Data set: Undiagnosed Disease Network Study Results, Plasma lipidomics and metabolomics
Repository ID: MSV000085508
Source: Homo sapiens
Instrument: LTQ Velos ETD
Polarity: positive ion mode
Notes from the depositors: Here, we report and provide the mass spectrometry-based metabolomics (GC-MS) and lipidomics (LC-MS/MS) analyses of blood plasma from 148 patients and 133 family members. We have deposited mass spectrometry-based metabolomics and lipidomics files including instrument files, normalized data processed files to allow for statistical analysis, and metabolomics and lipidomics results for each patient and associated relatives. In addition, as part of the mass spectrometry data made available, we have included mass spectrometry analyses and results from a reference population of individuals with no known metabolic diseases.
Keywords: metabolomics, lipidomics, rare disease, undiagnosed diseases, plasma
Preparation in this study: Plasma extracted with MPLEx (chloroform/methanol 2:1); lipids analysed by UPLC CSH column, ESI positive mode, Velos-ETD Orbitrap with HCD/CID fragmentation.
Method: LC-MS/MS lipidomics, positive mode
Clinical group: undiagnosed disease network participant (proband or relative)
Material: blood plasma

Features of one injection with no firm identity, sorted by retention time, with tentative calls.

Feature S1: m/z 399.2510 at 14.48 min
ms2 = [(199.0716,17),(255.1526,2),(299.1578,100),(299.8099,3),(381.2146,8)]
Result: Ion formula C18H40O7P+; adduct and structure open. This scan alone may not settle the call. Much of the strong signal is not assigned to this ion.

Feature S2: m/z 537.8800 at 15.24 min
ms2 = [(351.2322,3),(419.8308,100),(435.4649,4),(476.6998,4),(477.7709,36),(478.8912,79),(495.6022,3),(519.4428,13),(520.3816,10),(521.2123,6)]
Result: Likely inorganic or metal-containing ion. This scan alone may not settle the call.

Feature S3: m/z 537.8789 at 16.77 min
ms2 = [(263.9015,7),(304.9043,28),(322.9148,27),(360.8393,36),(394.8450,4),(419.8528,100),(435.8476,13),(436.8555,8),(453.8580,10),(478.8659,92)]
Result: Likely inorganic or metal-containing ion.

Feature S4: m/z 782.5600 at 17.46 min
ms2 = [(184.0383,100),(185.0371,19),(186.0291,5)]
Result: Tentative composition C44H79NO8P+. What was isolated is the M+2 isotope of that ion.

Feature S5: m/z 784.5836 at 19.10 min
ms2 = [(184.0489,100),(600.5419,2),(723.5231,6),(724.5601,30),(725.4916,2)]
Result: Tentative composition C44H83NO8P+. Likely class: Glycerophospholipids. Another ion of the same compound would help confirm this.

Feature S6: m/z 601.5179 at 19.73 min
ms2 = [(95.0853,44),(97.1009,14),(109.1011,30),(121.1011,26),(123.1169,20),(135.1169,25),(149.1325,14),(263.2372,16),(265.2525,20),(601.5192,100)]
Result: Ion C39H69O4+, likely [M+H-H2O]+ of C39H70O5; structure open.
Peak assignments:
95.0853 = C7H11+
97.1009 = C7H13+
109.1011 = C8H13+
121.1011 = C9H13+
123.1169 = C9H15+
135.1169 = C10H15+
149.1325 = C11H17+
263.2372 = C18H31O+
265.2525 = C18H33O+
601.5192 = precursor

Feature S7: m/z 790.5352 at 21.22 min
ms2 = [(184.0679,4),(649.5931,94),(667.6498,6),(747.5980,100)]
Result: Tentative composition C43H78NNaO8P+. This scan alone may not settle the call. Much of the strong signal is not assigned to this ion.

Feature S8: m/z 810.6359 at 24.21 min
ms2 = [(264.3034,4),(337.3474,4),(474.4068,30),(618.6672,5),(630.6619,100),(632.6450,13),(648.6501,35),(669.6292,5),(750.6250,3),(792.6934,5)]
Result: Tentative composition C47H89NO7P+. This scan alone may not settle the call.

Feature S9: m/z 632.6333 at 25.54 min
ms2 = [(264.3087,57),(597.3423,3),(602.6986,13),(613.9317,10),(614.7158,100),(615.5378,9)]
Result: Tentative composition C42H82NO2+. This scan alone may not settle the call. Much of the strong signal is not assigned to this ion.

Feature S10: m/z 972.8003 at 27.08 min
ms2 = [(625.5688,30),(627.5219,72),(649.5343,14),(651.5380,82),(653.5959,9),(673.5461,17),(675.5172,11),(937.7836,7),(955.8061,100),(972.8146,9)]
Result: Ion formula C63H106NO6+; adduct and structure open. Likely class: Glycerolipids.
Peak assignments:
625.5688 = C46H73+
627.5219 = C40H69NO4+•
651.5380 = C46H69NO+•

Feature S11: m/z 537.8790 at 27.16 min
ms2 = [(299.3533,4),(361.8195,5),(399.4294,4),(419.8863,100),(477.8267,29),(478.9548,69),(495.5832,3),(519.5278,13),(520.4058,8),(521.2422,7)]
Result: Likely inorganic or metal-containing ion.

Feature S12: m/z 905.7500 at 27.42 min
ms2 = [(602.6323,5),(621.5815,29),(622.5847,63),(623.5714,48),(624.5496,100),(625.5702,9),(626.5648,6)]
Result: Tentative composition C57H100NaO6+. What was isolated is the M+2 isotope of that ion.

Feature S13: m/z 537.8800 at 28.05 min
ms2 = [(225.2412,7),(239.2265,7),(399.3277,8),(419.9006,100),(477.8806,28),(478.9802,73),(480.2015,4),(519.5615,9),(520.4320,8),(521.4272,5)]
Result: Likely inorganic or metal-containing ion.

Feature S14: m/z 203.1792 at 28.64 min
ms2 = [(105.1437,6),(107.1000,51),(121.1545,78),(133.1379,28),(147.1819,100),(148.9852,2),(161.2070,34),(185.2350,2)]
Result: Tentative composition C15H23+. This scan alone may not settle the call. Much of the strong signal is not assigned to this ion.

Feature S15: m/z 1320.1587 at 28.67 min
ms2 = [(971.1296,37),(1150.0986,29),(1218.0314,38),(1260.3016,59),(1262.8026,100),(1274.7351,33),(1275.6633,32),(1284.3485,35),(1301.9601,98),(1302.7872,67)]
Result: Ion formula C90H152NaO4+; adduct and structure open. Another ion of the same compound would help confirm this.

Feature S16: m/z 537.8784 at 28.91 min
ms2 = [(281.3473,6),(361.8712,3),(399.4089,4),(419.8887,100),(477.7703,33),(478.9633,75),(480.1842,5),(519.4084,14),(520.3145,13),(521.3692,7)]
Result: Likely inorganic or metal-containing ion. This scan alone may not settle the call.

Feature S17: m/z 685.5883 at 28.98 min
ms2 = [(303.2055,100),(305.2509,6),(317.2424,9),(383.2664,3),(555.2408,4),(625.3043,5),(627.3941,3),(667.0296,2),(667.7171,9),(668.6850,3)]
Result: Ion formula C46H78NaO2+; adduct and structure open. This scan alone may not settle the call.
